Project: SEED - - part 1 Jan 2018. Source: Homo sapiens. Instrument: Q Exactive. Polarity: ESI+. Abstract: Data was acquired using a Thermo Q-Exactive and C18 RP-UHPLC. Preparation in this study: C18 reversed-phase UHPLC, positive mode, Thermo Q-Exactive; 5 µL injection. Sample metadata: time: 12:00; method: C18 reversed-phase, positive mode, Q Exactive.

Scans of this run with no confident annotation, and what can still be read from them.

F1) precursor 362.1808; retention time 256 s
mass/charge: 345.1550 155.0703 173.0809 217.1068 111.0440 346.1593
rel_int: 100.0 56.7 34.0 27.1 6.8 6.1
ion: [C16H25O8+ (loss of NH3)] [C8H11O3+] [C8H13O4+] [C10H17O5+] [C6H7O2+] -
ID: [M+NH4]+ of C16H24O8; best candidate, uncertain: 1,4,11,14-tetraoxacycloicosane-5,10,15,20-tetrone, O=C1CCCCC(=O)OCCOC(=O)CCCCC(=O)OCCO1. Class: Carboxylic acids and derivatives. (p = 0.54).
Structure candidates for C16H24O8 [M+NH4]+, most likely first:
1,4,11,14-tetraoxacycloicosane-5,10,15,20-tetrone, O=C1CCCCC(=O)OCCOC(=O)CCCCC(=O)OCCO1, p=0.54
1,6,11,16-tetraoxacycloicosane-2,5,12,15-tetrone, O=C1CCC(=O)OCCCCOC(=O)CCC(=O)OCCCCO1, p=0.03
none of these, p=0.43

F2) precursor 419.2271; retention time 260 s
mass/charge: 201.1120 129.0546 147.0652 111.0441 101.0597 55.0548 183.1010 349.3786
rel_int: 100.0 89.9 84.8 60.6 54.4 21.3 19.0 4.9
ion: [C10H17O4+] [C6H9O3+] [C6H11O4+] [C6H7O2+] [C5H9O2+] [C4H7+] [C10H15O3+] -
ID: [M+H]+ of C20H34O9; best candidate, uncertain: (AA-BD)2 linear, O=C(O)CCCCC(=O)OCCCCOC(=O)CCCCC(=O)OCCCCO. Class: Hydroxy acids and derivatives. (p = 0.61).
Structure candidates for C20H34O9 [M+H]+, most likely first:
(AA-BD)2 linear, O=C(O)CCCCC(=O)OCCCCOC(=O)CCCCC(=O)OCCCCO, p=0.61
none of these, p=0.39

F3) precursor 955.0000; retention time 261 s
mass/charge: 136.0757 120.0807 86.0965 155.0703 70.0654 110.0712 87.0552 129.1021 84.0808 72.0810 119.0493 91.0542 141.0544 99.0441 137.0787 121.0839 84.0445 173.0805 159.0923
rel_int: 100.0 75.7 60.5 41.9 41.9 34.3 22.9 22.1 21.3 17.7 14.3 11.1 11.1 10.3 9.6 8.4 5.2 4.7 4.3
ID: By mass alone: 155.0703 C8H11O3+, 136.0757 C8H10NO+, 129.1021 C6H13N2O+, 120.0807 C8H10N+, 110.0712 C5H8N3+, 99.0441 C5H7O2+, 91.0542 C7H7+, 87.0552 C3H7N2O+, 86.0965 C5H12N+, 84.0808 C5H10N+, 84.0445 C4H6NO+, 72.0810 C4H10N+, 70.0654 C4H8N+. Commonly read as 136.0757 (tyrosine immonium), 120.0807 (phenylalanine immonium), 110.0712 (histidine immonium), though other structures fit. Formula: undetermined. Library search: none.

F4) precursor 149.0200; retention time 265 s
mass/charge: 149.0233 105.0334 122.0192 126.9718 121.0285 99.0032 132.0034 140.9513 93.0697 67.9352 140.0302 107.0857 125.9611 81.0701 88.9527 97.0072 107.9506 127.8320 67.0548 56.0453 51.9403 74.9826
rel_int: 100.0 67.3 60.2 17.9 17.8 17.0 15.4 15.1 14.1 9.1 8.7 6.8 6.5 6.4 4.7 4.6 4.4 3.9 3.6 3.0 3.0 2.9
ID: Formula: undetermined. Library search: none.

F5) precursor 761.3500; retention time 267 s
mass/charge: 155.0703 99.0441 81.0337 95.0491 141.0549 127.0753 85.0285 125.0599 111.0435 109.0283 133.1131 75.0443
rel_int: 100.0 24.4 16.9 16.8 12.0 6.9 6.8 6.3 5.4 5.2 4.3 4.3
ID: By mass alone: 155.0703 C8H11O3+, 141.0549 C7H9O3+, 127.0753 C7H11O2+, 125.0599 C7H9O2+, 109.0283 C6H5O2+, 99.0441 C5H7O2+, 95.0491 C6H7O+, 85.0285 C4H5O2+, 81.0337 C5H5O+. Formula: undetermined. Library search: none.

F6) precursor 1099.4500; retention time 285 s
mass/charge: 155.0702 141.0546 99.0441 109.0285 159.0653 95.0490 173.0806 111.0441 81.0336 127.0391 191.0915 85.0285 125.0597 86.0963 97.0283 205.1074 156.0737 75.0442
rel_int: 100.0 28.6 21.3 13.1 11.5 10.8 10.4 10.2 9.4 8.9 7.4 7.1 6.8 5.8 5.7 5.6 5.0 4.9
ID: By mass alone: 159.0653 C7H11O4+, 155.0702 C8H11O3+, 141.0546 C7H9O3+, 127.0391 C6H7O3+, 125.0597 C7H9O2+, 111.0441 C6H7O2+, 109.0285 C6H5O2+, 99.0441 C5H7O2+, 97.0283 C5H5O2+, 95.0490 C6H7O+, 86.0963 C5H12N+, 85.0285 C4H5O2+, 81.0336 C5H5O+. Formula: undetermined. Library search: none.

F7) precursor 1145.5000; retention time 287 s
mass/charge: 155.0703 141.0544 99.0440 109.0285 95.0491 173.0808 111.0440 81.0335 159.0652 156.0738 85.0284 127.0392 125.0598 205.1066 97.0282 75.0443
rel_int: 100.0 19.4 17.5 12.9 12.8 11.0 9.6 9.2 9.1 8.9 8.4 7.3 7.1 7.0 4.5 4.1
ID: By mass alone: 155.0703 C8H11O3+, 127.0392 C6H7O3+, 125.0598 C7H9O2+, 111.0440 C6H7O2+, 109.0285 C6H5O2+, 99.0440 C5H7O2+, 95.0491 C6H7O+, 85.0284 C4H5O2+, 81.0335 C5H5O+. Formula: undetermined. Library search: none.

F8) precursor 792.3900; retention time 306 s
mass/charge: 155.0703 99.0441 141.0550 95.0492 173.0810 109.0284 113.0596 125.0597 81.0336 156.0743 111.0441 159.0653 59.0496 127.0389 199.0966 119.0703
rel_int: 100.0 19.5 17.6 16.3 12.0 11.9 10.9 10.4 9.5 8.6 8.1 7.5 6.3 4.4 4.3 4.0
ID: By mass alone: 159.0653 C7H11O4+, 155.0703 C8H11O3+, 141.0550 C7H9O3+, 125.0597 C7H9O2+, 113.0596 C6H9O2+, 111.0441 C6H7O2+, 109.0284 C6H5O2+, 99.0441 C5H7O2+, 95.0492 C6H7O+, 81.0336 C5H5O+, 59.0496 C3H7O+. Formula: undetermined. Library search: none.

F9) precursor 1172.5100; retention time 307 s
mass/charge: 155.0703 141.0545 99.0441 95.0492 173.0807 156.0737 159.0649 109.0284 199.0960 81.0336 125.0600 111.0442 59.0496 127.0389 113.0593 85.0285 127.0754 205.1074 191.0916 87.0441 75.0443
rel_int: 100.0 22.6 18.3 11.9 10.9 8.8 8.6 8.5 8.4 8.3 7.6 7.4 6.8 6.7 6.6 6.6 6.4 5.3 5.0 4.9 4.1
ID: By mass alone: 155.0703 C8H11O3+, 141.0545 C7H9O3+, 127.0754 C7H11O2+, 127.0389 C6H7O3+, 125.0600 C7H9O2+, 111.0442 C6H7O2+, 109.0284 C6H5O2+, 99.0441 C5H7O2+, 95.0492 C6H7O+, 85.0285 C4H5O2+, 81.0336 C5H5O+, 59.0496 C3H7O+. Formula: undetermined. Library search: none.

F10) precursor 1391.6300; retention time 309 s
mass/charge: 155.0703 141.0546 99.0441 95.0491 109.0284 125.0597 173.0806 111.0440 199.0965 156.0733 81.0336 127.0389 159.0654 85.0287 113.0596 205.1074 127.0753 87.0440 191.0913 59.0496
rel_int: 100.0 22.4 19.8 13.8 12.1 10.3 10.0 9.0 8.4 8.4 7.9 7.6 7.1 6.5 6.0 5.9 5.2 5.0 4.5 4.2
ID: By mass alone: 155.0703 C8H11O3+, 141.0546 C7H9O3+, 127.0753 C7H11O2+, 127.0389 C6H7O3+, 125.0597 C7H9O2+, 113.0596 C6H9O2+, 111.0440 C6H7O2+, 109.0284 C6H5O2+, 99.0441 C5H7O2+, 95.0491 C6H7O+, 87.0440 C4H7O2+, 85.0287 C4H5O2+, 81.0336 C5H5O+. Formula: undetermined. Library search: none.

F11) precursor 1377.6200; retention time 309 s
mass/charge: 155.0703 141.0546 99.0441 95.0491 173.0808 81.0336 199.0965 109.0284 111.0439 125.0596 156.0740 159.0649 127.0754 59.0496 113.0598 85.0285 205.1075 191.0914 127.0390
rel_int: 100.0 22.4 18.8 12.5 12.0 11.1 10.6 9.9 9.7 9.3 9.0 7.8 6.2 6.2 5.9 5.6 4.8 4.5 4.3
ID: By mass alone: 155.0703 C8H11O3+, 141.0546 C7H9O3+, 127.0754 C7H11O2+, 125.0596 C7H9O2+, 113.0598 C6H9O2+, 111.0439 C6H7O2+, 109.0284 C6H5O2+, 99.0441 C5H7O2+, 95.0491 C6H7O+, 85.0285 C4H5O2+, 81.0336 C5H5O+, 59.0496 C3H7O+. Formula: undetermined. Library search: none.

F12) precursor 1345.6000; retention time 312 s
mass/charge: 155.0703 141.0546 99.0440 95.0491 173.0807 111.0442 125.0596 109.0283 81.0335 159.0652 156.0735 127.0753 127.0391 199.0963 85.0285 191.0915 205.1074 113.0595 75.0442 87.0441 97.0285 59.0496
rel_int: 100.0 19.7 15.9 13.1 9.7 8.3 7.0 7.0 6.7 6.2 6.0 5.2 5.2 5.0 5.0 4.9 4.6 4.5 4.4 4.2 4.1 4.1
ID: By mass alone: 155.0703 C8H11O3+, 141.0546 C7H9O3+, 127.0753 C7H11O2+, 127.0391 C6H7O3+, 125.0596 C7H9O2+, 111.0442 C6H7O2+, 109.0283 C6H5O2+, 99.0440 C5H7O2+, 95.0491 C6H7O+, 81.0335 C5H5O+. Formula: undetermined. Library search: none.

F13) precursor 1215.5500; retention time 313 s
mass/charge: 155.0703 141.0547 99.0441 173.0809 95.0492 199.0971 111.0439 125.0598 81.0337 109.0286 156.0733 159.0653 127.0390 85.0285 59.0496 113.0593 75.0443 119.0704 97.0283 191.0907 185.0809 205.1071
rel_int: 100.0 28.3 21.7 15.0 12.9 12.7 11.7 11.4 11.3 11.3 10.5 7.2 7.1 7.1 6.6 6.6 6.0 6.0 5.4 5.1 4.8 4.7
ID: By mass alone: 159.0653 C7H11O4+, 155.0703 C8H11O3+, 141.0547 C7H9O3+, 127.0390 C6H7O3+, 125.0598 C7H9O2+, 119.0704 C5H11O3+, 111.0439 C6H7O2+, 109.0286 C6H5O2+, 99.0441 C5H7O2+, 97.0283 C5H5O2+, 95.0492 C6H7O+, 85.0285 C4H5O2+, 81.0337 C5H5O+, 75.0443 C3H7O2+, 59.0496 C3H7O+. Formula: undetermined. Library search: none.

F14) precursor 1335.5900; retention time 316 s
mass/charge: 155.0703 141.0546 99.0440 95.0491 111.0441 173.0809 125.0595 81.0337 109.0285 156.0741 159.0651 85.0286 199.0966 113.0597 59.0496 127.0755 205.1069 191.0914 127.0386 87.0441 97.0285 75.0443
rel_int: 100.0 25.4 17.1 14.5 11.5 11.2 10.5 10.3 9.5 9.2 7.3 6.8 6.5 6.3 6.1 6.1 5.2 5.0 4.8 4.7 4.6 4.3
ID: By mass alone: 155.0703 C8H11O3+, 141.0546 C7H9O3+, 127.0755 C7H11O2+, 113.0597 C6H9O2+, 111.0441 C6H7O2+, 109.0285 C6H5O2+, 99.0440 C5H7O2+, 95.0491 C6H7O+, 85.0286 C4H5O2+, 81.0337 C5H5O+, 59.0496 C3H7O+. Formula: undetermined. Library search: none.

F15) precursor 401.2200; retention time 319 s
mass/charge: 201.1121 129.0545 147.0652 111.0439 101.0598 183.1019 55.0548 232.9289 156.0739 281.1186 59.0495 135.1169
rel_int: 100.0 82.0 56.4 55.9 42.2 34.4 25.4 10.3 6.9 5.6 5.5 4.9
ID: The ion at 201.1121 would be the monomer if this is a proton-bound dimer. By mass alone: 129.0545 C6H9O3+, 111.0439 C6H7O2+, 101.0598 C5H9O2+, 59.0495 C3H7O+, 55.0548 C4H7+. Formula: undetermined. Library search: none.

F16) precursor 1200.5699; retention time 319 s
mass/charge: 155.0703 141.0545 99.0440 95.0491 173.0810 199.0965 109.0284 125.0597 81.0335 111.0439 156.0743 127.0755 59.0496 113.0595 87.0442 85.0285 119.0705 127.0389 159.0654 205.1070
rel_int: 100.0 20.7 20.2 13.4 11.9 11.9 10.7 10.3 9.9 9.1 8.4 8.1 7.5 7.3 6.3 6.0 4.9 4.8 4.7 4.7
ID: By mass alone: 155.0703 C8H11O3+, 141.0545 C7H9O3+, 127.0755 C7H11O2+, 125.0597 C7H9O2+, 113.0595 C6H9O2+, 111.0439 C6H7O2+, 109.0284 C6H5O2+, 99.0440 C5H7O2+, 95.0491 C6H7O+, 87.0442 C4H7O2+, 85.0285 C4H5O2+, 81.0335 C5H5O+, 59.0496 C3H7O+. Formula: undetermined. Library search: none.

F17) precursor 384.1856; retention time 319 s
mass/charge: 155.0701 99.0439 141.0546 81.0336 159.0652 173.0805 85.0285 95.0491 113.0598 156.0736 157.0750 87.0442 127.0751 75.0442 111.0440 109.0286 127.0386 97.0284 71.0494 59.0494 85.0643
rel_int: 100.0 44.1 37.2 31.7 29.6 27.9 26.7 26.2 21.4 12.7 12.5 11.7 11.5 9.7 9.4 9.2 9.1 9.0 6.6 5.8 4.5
ion: [C8H11O3+] [C5H7O2+] [C7H9O3+] [C5H5O+] [C7H11O4+] [C8H13O4+] [C4H5O2+] [C6H7O+] [C6H9O2+] - - [C4H7O2+] [C7H11O2+] [C3H7O2+] [C6H7O2+] [C6H5O2+] [C6H7O3+] [C5H5O2+] [C4H7O+] [C3H7O+] [C5H9O+]
ID: Ion C15H30NO10+, likely [M+NH4]+ of C15H26O10; structure open. (p = 0.86)

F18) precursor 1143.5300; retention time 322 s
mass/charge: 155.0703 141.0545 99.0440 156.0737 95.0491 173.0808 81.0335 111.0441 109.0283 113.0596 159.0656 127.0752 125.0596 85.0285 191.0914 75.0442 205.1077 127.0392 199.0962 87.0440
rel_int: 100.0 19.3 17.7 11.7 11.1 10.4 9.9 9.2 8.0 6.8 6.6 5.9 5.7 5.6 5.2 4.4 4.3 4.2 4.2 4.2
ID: By mass alone: 155.0703 C8H11O3+, 141.0545 C7H9O3+, 125.0596 C7H9O2+, 113.0596 C6H9O2+, 111.0441 C6H7O2+, 109.0283 C6H5O2+, 99.0440 C5H7O2+, 95.0491 C6H7O+, 85.0285 C4H5O2+, 81.0335 C5H5O+. Formula: undetermined. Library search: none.

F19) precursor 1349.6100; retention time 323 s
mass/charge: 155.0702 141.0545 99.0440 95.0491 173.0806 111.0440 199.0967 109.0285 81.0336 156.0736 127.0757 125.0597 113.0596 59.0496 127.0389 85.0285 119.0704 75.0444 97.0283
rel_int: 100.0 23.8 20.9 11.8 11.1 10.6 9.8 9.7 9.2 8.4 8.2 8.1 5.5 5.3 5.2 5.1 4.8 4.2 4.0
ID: By mass alone: 155.0702 C8H11O3+, 141.0545 C7H9O3+, 127.0757 C7H11O2+, 127.0389 C6H7O3+, 125.0597 C7H9O2+, 113.0596 C6H9O2+, 111.0440 C6H7O2+, 109.0285 C6H5O2+, 99.0440 C5H7O2+, 95.0491 C6H7O+, 85.0285 C4H5O2+, 81.0336 C5H5O+, 59.0496 C3H7O+. Formula: undetermined. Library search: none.
